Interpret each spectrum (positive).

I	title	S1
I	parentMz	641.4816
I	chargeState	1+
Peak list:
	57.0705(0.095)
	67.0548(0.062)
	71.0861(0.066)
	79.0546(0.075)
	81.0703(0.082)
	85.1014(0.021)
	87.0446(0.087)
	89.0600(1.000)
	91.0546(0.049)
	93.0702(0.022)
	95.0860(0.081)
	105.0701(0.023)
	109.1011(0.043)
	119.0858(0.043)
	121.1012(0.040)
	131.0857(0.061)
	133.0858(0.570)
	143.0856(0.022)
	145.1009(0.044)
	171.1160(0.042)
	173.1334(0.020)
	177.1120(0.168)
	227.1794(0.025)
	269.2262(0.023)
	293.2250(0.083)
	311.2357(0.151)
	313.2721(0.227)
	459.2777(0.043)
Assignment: Fragment formulas: 89.0600 C4H9O2+, 87.0446 C4H7O2+, 81.0703 C6H9+, 57.0705 C4H9+. C33H69O11+; most likely C33H68O11 as [M+H]+. No structure assigned. Likely class: Organooxygen compounds. Confidence 0.89. tR 0.2 min.
Candidates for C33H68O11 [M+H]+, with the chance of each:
- C13-Alcohol-10-ethoxylate, CCCCCCCCCCCCCOCCOCCOCCOCCOCCOCCOCCOCCOCCOCCO, p=30%
- CCCCCCCCCCCC(C)OCCOCCOCCOCCOCCOCCOCCOCCOCCOCCO, p=6%
- none of these, p=64%

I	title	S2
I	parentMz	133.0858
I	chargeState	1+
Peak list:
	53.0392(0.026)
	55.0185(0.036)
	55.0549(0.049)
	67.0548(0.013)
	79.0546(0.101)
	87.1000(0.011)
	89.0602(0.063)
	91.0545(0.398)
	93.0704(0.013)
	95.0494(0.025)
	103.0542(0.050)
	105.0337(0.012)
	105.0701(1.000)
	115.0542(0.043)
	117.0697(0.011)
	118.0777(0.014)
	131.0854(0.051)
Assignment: Neutral losses: 3 H2O to 79.0546. Ion formula C6H13O3+; adduct and structure open. May be an in-source fragment. Much of the strong signal is not assigned to this ion. tR 0.2 min.

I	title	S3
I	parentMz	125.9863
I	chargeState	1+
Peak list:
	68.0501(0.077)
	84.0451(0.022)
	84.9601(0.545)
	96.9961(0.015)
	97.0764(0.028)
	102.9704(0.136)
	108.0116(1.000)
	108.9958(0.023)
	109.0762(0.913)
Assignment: Unknown. tR 0.2 min.

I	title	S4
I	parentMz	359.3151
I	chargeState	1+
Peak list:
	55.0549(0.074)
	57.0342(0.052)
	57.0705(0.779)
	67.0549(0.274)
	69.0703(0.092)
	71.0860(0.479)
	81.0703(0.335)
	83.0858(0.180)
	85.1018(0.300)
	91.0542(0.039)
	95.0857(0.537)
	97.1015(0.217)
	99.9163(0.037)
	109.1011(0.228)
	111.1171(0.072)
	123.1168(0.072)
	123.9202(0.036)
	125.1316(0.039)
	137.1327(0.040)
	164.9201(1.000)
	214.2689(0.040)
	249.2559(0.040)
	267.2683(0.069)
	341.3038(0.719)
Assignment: Main product ions: 95.0857 C7H11+, 71.0860 C5H11+, 57.0705 C4H9+. C21H43O4+; most likely C21H42O4 as [M+H]+. No structure assigned. Likely class: Glycerolipids. Confidence 0.97. tR 1.0 min.

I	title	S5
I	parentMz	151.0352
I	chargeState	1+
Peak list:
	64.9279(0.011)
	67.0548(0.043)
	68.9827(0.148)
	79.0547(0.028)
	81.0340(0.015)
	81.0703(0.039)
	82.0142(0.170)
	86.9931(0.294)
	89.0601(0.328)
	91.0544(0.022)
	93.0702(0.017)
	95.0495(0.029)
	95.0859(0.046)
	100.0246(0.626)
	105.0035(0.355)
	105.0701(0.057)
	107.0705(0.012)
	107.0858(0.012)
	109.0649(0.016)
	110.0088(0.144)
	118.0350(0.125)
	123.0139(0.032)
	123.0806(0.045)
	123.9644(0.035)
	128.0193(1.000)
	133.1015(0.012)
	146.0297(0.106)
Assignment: Reads as magnesium adduct ion (MgC5H7N2O2+). Confidence 0.60. tR 1.0 min.

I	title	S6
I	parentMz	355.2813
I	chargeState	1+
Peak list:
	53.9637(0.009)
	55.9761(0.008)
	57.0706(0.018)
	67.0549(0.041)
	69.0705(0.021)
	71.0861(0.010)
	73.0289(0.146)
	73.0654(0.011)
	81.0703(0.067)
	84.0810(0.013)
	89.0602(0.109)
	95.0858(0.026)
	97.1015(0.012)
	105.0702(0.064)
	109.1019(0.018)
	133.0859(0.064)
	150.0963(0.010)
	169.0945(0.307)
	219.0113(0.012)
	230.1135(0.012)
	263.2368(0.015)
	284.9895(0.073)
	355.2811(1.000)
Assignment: C19H40NaO4+; most likely C19H40O4 as [M+Na]+. No structure assigned. This ion alone may not settle the call. Confidence 0.87. tR 1.3 min.

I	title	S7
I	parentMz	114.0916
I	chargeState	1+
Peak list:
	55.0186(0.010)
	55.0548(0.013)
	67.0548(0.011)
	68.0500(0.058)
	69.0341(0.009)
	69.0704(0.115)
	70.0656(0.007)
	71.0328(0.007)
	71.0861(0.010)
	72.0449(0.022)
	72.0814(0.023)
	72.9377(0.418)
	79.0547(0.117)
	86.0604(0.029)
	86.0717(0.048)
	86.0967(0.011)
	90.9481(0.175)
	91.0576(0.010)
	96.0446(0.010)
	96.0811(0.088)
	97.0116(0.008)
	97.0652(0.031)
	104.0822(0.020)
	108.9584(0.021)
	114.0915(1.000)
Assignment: Neutral losses: H2O to 96.0811, H2O + NH3 to 79.0547, CH3NO to 69.0704, C2H6O to 68.0500. Assigned ions: 97.0652 C6H9O+, 96.0811 C6H10N+, 86.0604 C4H8NO+, 79.0547 C6H7+, 69.0704 C5H9+, 68.0500 C4H6N+. C6H12NO+; most likely C6H11NO as [M+H]+. No structure assigned. tR 1.4 min.

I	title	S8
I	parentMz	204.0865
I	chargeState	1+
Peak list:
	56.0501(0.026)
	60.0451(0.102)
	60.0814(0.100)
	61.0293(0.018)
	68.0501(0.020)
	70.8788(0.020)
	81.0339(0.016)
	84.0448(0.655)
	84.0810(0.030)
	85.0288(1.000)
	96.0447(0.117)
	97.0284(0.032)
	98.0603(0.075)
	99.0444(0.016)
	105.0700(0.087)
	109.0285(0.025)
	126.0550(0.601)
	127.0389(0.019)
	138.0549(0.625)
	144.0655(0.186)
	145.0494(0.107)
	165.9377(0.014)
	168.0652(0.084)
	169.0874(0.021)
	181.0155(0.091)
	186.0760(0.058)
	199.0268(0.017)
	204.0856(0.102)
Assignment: Neutral losses: C2H4O2 to 144.0655. Fragments: 144.0655 C6H10NO3+, 138.0549 C7H8NO2+, 126.0550 C6H8NO2+, 96.0447 C5H6NO+, 85.0288 C4H5O2+, 84.0448 C4H6NO+. [M+H-H2O]+ of C8H15NO6; best candidate, uncertain: N-acetylglucosamine, CC(=O)NC1C(O)OC(CO)C(O)C1O. Likely class: Organooxygen compounds. Confidence 0.57. tR 1.5 min.
Candidates, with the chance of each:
- N-acetylglucosamine, CC(=O)NC1C(O)OC(CO)C(O)C1O as [M+H-H2O]+, p=57%
- N-Acetyl-glucopyranosylamine, CC(=O)NC1OC(CO)C(O)C(O)C1O as [M+H-H2O]+, p=9%
- CC1=NC2C(O1)OC(CO)C(O)C2O as [M+H]+, p=3%
- none of these, p=31%

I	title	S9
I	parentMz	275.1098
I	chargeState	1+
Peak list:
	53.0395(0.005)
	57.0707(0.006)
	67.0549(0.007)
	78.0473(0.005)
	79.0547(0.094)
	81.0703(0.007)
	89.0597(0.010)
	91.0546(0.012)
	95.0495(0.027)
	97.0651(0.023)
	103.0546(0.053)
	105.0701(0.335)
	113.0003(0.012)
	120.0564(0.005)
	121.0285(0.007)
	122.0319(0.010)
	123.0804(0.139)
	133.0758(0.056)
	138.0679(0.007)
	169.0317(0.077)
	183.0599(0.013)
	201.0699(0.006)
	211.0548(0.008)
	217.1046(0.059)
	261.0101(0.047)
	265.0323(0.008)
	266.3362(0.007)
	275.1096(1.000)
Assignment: Main product ions: 123.0804 C8H11O+, 105.0701 C8H9+. C16H19O2S+; most likely C16H18O2S as [M+H]+. No structure assigned. Likely class: Benzene and substituted derivatives. Confidence 0.87. tR 1.5 min.
Candidates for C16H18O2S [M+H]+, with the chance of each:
- 4-(3,4-dimethylphenyl)sulfonyl-1,2-dimethylbenzene, Cc1ccc(S(=O)(=O)c2ccc(C)c(C)c2)cc1C, p=50%
- 1-(3,5-dimethylphenyl)sulfonyl-3,5-dimethylbenzene, Cc1cc(C)cc(S(=O)(=O)c2cc(C)cc(C)c2)c1, p=7%
- 1-ethyl-3-(3-ethylphenyl)sulfonylbenzene, CCc1cccc(S(=O)(=O)c2cccc(CC)c2)c1, p=6%
- 2-(2,5-dimethylphenyl)sulfonyl-1,4-dimethylbenzene, Cc1ccc(C)c(S(=O)(=O)c2cc(C)ccc2C)c1, p=4%
- 1-(2,4-dimethylphenyl)sulfonyl-2,4-dimethylbenzene, Cc1ccc(S(=O)(=O)c2ccc(C)cc2C)c(C)c1, p=4%
- none of these, p=29%

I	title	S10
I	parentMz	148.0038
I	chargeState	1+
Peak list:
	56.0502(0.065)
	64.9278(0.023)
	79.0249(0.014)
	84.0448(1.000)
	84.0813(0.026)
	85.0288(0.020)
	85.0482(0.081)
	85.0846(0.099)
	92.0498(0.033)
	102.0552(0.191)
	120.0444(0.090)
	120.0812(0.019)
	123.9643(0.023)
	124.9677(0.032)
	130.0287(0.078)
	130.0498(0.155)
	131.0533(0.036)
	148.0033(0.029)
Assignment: Best ion formula, uncertain: C2H7NNaO3S+. This ion alone may not settle the call. Much of the strong signal is not assigned to this ion. tR 1.6 min.

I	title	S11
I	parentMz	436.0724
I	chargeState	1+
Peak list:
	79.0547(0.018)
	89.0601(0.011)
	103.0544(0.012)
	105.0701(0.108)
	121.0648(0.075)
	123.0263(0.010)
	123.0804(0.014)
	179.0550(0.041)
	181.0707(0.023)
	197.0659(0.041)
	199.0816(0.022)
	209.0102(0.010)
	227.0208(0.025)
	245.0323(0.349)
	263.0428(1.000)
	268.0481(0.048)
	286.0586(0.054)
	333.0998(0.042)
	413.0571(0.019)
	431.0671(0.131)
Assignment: Ranked ion formulas (unconfirmed): C16H22NO9S2+ 0.82. If C16H22NO9S2+: main product ions: 263.0428 C6H15O9S+, 245.0323 C6H13O8S+, 121.0648 C8H9O+, 105.0701 C8H9+. tR 1.6 min.

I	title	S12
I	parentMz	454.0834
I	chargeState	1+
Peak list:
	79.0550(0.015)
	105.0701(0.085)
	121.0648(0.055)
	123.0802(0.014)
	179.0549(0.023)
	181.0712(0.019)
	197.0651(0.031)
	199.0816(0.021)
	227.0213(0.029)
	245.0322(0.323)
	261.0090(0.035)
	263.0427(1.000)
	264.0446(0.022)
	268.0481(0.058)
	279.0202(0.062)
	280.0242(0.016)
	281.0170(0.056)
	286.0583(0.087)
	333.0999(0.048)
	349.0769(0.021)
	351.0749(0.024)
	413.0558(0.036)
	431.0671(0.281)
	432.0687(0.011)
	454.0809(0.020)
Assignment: Small ions: 121.0648 C8H9O+, 105.0701 C8H9+. tR 1.9 min.

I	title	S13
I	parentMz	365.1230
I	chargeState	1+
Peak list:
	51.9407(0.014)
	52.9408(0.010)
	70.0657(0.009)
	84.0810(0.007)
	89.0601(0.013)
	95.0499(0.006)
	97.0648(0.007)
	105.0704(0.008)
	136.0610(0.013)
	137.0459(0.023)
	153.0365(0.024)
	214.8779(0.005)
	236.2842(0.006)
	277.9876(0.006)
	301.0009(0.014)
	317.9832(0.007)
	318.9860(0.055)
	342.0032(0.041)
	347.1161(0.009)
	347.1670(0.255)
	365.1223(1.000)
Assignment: Small ions: 137.0459 C5H5N4O+, 89.0601 C4H9O2+. tR 2.0 min.

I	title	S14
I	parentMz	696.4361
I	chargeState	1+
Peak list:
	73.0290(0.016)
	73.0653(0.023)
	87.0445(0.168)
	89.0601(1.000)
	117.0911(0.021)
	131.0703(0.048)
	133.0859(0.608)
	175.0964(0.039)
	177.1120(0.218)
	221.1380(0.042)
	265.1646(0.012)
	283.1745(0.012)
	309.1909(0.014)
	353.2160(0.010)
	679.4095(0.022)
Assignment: Main product ions: 131.0703 C6H11O3+, 89.0601 C4H9O2+, 87.0445 C4H7O2+. [M+NH4]+ of C30H62O16, probably HO-PEG15-OH, OCCOCCOCCOCCOCCOCCOCCOCCOCCOCCOCCOCCOCCOCCOCCO. Likely class: Organooxygen compounds. Confidence 0.89. tR 2.2 min.
Candidates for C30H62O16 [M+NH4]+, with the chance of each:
- HO-PEG15-OH, OCCOCCOCCOCCOCCOCCOCCOCCOCCOCCOCCOCCOCCOCCOCCO, p=89%
- none of these, p=11%

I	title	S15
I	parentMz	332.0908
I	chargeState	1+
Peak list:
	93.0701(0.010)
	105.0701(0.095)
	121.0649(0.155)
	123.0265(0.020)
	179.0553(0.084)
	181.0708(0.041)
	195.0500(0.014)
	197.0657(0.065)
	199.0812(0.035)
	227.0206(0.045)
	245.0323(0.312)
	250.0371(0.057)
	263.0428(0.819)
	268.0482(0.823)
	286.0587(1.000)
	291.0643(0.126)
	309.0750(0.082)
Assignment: Small ions: 121.0649 C8H9O+, 105.0701 C8H9+. tR 2.3 min.

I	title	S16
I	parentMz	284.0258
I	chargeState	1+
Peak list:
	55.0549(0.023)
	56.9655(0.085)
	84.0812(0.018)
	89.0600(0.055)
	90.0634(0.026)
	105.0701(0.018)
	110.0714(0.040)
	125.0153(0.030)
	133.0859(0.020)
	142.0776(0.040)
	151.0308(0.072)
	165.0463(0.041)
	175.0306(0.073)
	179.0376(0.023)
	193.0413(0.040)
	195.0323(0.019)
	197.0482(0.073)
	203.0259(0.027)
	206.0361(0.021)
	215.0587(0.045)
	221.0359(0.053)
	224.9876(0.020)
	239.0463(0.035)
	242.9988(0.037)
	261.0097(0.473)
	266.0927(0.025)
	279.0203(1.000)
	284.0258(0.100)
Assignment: Reads as calcium adduct ion (CaC10H14NO4S+). Confidence 0.63. tR 2.4 min.

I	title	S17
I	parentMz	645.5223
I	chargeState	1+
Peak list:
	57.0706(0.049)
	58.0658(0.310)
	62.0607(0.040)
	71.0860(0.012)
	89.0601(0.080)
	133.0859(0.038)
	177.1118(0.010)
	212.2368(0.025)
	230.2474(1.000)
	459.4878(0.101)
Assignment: Small ions: 89.0601 C4H9O2+, 58.0658 C3H8N+. tR 2.6 min.

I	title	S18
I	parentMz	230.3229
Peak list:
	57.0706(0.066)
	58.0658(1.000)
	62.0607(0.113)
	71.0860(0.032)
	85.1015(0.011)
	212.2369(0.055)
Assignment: No annotation. tR 2.6 min.

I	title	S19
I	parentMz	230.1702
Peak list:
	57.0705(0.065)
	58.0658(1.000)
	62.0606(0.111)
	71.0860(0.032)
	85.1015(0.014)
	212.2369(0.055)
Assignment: Small ions: 58.0658 C3H8N+, 57.0705 C4H9+. tR 2.7 min.

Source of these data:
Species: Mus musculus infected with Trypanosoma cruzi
Instrument: q-exactive plus
Treatment: Trypanosoma cruzi infection
Health: chronic Chagas disease
Material: left ventricle, inner wall
Dataset: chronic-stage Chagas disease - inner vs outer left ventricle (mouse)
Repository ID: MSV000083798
